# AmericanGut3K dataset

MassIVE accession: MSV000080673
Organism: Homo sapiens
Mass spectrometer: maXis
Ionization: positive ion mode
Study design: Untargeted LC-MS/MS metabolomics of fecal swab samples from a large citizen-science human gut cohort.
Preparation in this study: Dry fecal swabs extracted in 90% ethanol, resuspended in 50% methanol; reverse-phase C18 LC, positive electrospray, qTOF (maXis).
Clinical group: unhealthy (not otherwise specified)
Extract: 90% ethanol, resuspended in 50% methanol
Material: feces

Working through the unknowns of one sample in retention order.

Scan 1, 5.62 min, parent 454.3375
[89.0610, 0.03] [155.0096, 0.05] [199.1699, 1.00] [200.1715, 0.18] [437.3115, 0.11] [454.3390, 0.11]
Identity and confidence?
Mass differences fit NH3 to 437.3115. No confident formula. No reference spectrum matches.

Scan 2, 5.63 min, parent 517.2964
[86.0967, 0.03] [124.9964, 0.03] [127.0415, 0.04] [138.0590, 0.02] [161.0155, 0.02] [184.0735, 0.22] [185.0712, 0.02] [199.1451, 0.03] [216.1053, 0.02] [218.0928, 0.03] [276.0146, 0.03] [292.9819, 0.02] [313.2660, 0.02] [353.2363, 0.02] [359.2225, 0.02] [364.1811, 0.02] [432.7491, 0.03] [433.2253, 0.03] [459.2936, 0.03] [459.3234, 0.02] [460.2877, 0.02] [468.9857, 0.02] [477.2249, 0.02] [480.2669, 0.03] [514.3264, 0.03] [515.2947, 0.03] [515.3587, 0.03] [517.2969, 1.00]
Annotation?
Fragments with one fitting formula: 86.0967 C5H12N+. No confident formula. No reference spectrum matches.

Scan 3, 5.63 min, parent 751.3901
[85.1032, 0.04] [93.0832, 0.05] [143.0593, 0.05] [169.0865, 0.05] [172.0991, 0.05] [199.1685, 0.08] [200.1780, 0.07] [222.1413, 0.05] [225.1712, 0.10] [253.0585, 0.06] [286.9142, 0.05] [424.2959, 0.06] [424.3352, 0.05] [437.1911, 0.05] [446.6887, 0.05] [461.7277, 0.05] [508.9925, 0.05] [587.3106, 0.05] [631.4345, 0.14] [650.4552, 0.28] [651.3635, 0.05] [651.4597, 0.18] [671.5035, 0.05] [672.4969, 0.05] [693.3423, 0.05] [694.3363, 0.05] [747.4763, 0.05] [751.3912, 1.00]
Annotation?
Fragments with one fitting formula: 169.0865 C9H13O3+, 143.0593 C9H7N2+. No confident formula. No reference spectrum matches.
